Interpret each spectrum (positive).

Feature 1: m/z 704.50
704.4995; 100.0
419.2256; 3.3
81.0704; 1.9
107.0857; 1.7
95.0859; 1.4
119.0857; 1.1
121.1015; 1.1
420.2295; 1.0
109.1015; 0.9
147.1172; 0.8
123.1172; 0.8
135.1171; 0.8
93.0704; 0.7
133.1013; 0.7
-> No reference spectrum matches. No formula scored well. Low-mass fragments fit 123.1172 C9H15+, 119.0857 C9H11+, 109.1015 C8H13+, 107.0857 C8H11+, 95.0859 C7H11+, 93.0704 C7H9+, 81.0704 C6H9+. Observed at 498 s.

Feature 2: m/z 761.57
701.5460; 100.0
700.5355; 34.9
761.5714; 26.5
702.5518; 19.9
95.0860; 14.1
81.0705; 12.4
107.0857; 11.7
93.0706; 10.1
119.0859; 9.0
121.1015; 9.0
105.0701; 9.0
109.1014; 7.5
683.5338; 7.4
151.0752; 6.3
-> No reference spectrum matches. No formula scored well. Low-mass fragments fit 119.0859 C9H11+, 109.1014 C8H13+, 107.0857 C8H11+, 105.0701 C8H9+, 95.0860 C7H11+, 93.0706 C7H9+, 81.0705 C6H9+. Observed at 507 s.

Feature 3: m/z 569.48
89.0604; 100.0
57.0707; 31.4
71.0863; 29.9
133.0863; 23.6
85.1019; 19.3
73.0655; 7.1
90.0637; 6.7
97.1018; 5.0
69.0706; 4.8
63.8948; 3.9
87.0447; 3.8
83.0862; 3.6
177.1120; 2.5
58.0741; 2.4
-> Likely formula C30H62O8 ([M+NH4]+, ion C30H66NO8+). The selected precursor is its M+1 isotope peak. Observed at 491 s.

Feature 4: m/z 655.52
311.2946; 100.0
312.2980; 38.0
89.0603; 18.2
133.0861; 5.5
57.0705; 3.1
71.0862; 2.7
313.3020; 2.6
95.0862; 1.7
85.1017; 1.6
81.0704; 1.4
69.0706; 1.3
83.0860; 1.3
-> Tentative composition C34H72NO10+. The selected precursor is its M+1 isotope peak. Observed at 499 s.

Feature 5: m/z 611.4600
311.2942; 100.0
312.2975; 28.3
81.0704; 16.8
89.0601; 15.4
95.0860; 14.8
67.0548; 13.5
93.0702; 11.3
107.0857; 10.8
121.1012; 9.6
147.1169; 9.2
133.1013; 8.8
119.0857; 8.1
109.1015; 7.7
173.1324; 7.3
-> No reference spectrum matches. No formula scored well. Low-mass fragments fit 173.1324 C13H17+, 119.0857 C9H11+, 109.1015 C8H13+, 107.0857 C8H11+, 95.0860 C7H11+, 93.0702 C7H9+, 89.0601 C4H9O2+, 81.0704 C6H9+, 67.0548 C5H7+. Possible markers: 89.0601 (polyethylene glycol unit). Observed at 501 s.

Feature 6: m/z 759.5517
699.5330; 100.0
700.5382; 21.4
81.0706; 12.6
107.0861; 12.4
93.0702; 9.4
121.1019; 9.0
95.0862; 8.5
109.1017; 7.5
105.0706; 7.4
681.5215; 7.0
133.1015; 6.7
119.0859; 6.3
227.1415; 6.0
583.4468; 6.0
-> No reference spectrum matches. No formula scored well. Low-mass fragments fit 119.0859 C9H11+, 109.1017 C8H13+, 107.0861 C8H11+, 105.0706 C8H9+, 95.0862 C7H11+, 93.0702 C7H9+, 81.0706 C6H9+. Observed at 505 s.

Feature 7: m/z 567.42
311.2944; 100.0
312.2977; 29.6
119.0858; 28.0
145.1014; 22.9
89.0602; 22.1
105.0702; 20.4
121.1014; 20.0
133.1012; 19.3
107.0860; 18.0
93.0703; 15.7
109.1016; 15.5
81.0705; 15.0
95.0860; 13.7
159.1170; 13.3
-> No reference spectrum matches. No formula scored well. Low-mass fragments fit 159.1170 C12H15+, 145.1014 C11H13+, 119.0858 C9H11+, 109.1016 C8H13+, 107.0860 C8H11+, 105.0702 C8H9+, 95.0860 C7H11+, 93.0703 C7H9+, 89.0602 C4H9O2+, 81.0705 C6H9+. Possible markers: 89.0602 (polyethylene glycol unit). Observed at 504 s.

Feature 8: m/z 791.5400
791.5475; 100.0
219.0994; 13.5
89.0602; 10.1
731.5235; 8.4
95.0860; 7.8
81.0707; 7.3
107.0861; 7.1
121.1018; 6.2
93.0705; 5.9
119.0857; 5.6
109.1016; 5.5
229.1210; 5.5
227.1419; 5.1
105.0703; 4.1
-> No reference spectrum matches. No formula scored well. Low-mass fragments fit 119.0857 C9H11+, 109.1016 C8H13+, 107.0861 C8H11+, 105.0703 C8H9+, 95.0860 C7H11+, 93.0705 C7H9+, 89.0602 C4H9O2+, 81.0707 C6H9+. Possible markers: 89.0602 (polyethylene glycol unit). Observed at 503 s.

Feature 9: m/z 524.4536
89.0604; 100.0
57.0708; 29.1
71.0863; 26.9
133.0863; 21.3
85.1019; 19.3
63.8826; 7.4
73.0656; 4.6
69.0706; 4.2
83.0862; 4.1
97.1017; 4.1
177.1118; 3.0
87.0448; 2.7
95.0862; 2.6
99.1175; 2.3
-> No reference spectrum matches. No formula scored well. Low-mass fragments fit 89.0604 C4H9O2+, 85.1019 C6H13+, 71.0863 C5H11+. Possible markers: 89.0604 (polyethylene glycol unit). Observed at 491 s.

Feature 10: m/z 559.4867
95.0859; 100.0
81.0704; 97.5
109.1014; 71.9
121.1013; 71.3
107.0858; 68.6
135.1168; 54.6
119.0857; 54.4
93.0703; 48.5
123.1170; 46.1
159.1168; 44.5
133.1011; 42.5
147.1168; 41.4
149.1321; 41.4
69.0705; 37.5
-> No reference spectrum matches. No formula scored well. Low-mass fragments fit 159.1168 C12H15+, 149.1321 C11H17+, 123.1170 C9H15+, 119.0857 C9H11+, 109.1014 C8H13+, 107.0858 C8H11+, 95.0859 C7H11+, 93.0703 C7H9+, 81.0704 C6H9+, 69.0705 C5H9+. Observed at 495 s.

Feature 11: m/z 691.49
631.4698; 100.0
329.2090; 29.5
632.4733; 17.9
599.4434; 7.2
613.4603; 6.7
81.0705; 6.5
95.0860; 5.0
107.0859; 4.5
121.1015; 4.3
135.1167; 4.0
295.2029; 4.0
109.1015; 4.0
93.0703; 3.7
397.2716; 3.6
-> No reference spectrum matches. No formula scored well. Low-mass fragments fit 81.0705 C6H9+. Observed at 504 s.

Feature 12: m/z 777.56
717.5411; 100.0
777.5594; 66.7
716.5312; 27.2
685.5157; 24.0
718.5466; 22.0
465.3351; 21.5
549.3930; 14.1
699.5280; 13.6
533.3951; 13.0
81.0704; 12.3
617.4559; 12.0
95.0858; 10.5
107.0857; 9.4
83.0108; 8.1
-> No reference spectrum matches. No formula scored well. Low-mass fragments fit 107.0857 C8H11+, 95.0858 C7H11+, 81.0704 C6H9+. Observed at 497 s.

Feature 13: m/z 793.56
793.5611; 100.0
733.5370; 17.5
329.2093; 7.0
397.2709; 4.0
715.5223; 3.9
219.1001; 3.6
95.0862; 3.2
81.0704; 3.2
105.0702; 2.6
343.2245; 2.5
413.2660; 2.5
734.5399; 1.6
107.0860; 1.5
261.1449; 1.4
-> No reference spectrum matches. No formula scored well. Low-mass fragments fit 107.0860 C8H11+, 105.0702 C8H9+, 95.0862 C7H11+, 81.0704 C6H9+. Observed at 499 s.

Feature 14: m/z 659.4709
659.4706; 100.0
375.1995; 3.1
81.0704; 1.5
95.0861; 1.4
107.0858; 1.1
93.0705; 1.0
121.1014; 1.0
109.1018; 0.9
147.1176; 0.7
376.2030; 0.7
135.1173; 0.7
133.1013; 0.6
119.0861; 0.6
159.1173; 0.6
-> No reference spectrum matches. No formula scored well. Low-mass fragments fit 159.1173 C12H15+, 119.0861 C9H11+, 109.1018 C8H13+, 107.0858 C8H11+, 95.0861 C7H11+, 93.0705 C7H9+, 81.0704 C6H9+. Observed at 499 s.

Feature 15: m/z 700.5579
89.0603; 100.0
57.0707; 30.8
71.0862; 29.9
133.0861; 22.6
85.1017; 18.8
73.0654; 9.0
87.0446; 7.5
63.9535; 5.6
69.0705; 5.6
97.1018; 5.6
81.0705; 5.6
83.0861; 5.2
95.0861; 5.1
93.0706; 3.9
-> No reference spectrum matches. No formula scored well. Low-mass fragments fit 97.1018 C7H13+, 95.0861 C7H11+, 89.0603 C4H9O2+, 87.0446 C4H7O2+, 85.1017 C6H13+, 83.0861 C6H11+, 81.0705 C6H9+, 73.0654 C4H9O+, 71.0862 C5H11+, 69.0705 C5H9+, 57.0707 C4H9+. Possible markers: 89.0603 (polyethylene glycol unit). Observed at 491 s.

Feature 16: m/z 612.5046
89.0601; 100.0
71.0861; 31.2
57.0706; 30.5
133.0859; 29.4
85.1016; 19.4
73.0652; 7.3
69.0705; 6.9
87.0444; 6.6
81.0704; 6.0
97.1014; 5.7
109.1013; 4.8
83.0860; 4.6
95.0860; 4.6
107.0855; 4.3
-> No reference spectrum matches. No formula scored well. Low-mass fragments fit 97.1014 C7H13+, 89.0601 C4H9O2+, 87.0444 C4H7O2+, 85.1016 C6H13+, 81.0704 C6H9+, 73.0652 C4H9O+, 71.0861 C5H11+, 69.0705 C5H9+, 57.0706 C4H9+. Possible markers: 89.0601 (polyethylene glycol unit). Observed at 493 s.

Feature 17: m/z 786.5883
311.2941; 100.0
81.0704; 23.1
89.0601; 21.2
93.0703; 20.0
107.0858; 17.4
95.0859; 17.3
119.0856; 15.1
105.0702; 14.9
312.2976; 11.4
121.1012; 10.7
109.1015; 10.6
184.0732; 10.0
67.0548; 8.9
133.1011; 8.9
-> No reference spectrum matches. No formula scored well. Low-mass fragments fit 119.0856 C9H11+, 109.1015 C8H13+, 107.0858 C8H11+, 105.0702 C8H9+, 95.0859 C7H11+, 93.0703 C7H9+, 89.0601 C4H9O2+, 81.0704 C6H9+, 67.0548 C5H7+. Possible markers: 89.0601 (polyethylene glycol unit). Observed at 495 s.

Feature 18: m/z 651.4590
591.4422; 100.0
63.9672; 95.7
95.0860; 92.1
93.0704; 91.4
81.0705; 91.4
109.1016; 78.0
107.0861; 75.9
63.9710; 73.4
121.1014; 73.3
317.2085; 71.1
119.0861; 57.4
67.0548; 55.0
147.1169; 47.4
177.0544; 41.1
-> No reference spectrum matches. No formula scored well. Low-mass fragments fit 119.0861 C9H11+, 109.1016 C8H13+, 107.0861 C8H11+, 95.0860 C7H11+, 93.0704 C7H9+, 81.0705 C6H9+, 67.0548 C5H7+. Observed at 501 s.

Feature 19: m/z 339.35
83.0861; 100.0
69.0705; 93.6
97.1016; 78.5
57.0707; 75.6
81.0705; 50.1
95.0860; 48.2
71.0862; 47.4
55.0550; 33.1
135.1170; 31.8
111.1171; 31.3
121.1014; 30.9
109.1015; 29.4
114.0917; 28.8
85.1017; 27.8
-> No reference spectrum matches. No formula scored well. Low-mass fragments fit 114.0917 C6H12NO+, 111.1171 C8H15+, 109.1015 C8H13+, 97.1016 C7H13+, 95.0860 C7H11+, 85.1017 C6H13+, 83.0861 C6H11+, 81.0705 C6H9+, 71.0862 C5H11+, 69.0705 C5H9+, 57.0707 C4H9+, 55.0550 C4H7+. Observed at 503 s.

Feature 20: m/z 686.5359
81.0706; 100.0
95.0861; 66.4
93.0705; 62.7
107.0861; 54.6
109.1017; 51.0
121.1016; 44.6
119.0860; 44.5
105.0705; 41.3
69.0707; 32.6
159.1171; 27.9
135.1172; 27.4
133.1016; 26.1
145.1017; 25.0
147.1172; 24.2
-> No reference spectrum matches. No formula scored well. Low-mass fragments fit 159.1171 C12H15+, 145.1017 C11H13+, 119.0860 C9H11+, 109.1017 C8H13+, 107.0861 C8H11+, 105.0705 C8H9+, 95.0861 C7H11+, 93.0705 C7H9+, 81.0706 C6H9+, 69.0707 C5H9+. Observed at 508 s.

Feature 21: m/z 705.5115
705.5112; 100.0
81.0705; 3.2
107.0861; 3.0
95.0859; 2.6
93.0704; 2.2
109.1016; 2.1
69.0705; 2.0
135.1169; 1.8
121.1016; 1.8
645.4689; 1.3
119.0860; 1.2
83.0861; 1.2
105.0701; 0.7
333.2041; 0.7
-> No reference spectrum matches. No formula scored well. Low-mass fragments fit 119.0860 C9H11+, 109.1016 C8H13+, 107.0861 C8H11+, 105.0701 C8H9+, 95.0859 C7H11+, 93.0704 C7H9+, 83.0861 C6H11+, 81.0705 C6H9+, 69.0705 C5H9+. Observed at 505 s.

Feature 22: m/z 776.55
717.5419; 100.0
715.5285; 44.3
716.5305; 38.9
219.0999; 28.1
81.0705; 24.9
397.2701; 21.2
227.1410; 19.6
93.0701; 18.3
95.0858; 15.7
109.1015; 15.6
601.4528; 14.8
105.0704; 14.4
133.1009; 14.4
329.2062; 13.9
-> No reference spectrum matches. No formula scored well. Low-mass fragments fit 109.1015 C8H13+, 105.0704 C8H9+, 95.0858 C7H11+, 93.0701 C7H9+, 81.0705 C6H9+. Observed at 506 s.

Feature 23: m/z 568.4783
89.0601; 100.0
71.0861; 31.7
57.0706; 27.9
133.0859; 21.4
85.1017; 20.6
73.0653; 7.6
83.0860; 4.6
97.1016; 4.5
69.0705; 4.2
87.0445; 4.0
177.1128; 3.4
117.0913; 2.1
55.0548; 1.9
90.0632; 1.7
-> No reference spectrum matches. No formula scored well. Low-mass fragments fit 89.0601 C4H9O2+, 85.1017 C6H13+, 73.0653 C4H9O+, 71.0861 C5H11+, 57.0706 C4H9+. Possible markers: 89.0601 (polyethylene glycol unit). Observed at 490 s.

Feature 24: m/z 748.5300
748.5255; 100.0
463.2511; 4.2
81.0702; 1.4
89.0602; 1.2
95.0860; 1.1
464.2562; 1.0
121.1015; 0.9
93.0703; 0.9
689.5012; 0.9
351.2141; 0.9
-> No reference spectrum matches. No formula scored well. Low-mass fragments fit 95.0860 C7H11+, 93.0703 C7H9+, 89.0602 C4H9O2+, 81.0702 C6H9+. Possible markers: 89.0602 (polyethylene glycol unit). Observed at 498 s.

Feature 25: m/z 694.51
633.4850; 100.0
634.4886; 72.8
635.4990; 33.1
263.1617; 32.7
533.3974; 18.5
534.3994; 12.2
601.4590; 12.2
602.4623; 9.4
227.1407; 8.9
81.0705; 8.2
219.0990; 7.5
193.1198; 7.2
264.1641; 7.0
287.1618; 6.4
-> Likely formula C42H70O6 ([M+Na]+, ion C42H70NaO6+). Likely class: Prenol lipids. The selected precursor is its M+1 isotope peak. Observed at 497 s.

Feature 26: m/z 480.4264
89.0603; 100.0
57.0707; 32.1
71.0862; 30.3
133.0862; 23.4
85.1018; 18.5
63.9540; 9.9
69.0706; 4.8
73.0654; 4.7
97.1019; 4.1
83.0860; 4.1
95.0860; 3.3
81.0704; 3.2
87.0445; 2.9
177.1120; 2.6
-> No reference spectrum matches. No formula scored well. Low-mass fragments fit 89.0603 C4H9O2+, 85.1018 C6H13+, 71.0862 C5H11+, 57.0707 C4H9+. Possible markers: 89.0603 (polyethylene glycol unit). Observed at 492 s.

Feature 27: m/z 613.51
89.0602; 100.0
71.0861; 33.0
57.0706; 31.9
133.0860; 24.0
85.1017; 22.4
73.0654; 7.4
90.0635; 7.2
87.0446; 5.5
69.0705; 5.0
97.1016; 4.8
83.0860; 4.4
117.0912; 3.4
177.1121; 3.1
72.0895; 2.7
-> Likely formula C32H66O9 ([M+NH4]+, ion C32H70NO9+). The selected precursor is its M+1 isotope peak. Observed at 490 s.

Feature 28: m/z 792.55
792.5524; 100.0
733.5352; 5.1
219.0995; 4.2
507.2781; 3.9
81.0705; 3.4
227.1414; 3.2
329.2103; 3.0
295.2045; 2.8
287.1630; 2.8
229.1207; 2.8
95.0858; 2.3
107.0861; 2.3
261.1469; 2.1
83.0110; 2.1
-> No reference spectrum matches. No formula scored well. Low-mass fragments fit 107.0861 C8H11+, 95.0858 C7H11+, 81.0705 C6H9+. Observed at 496 s.

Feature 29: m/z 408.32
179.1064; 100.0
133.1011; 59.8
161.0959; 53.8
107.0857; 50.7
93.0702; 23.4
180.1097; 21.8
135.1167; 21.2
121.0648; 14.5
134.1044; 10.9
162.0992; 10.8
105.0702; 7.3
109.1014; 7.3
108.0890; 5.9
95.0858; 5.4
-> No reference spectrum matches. No formula scored well. Low-mass fragments fit 121.0648 C8H9O+, 109.1014 C8H13+, 107.0857 C8H11+, 105.0702 C8H9+, 95.0858 C7H11+, 93.0702 C7H9+. Observed at 494 s.

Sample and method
Species: Euphorbiaceae
MS platform: Q-Exactive Plus
Preparation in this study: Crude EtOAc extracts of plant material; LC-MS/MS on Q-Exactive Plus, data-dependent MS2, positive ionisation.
Material: plant crude extract
Extract: ethyl acetate
Setting: New Caledonia
Method: Q-Exactive Plus, ddMS2, positive mode
Data set: New Caledonian Euphorbiaceae part2
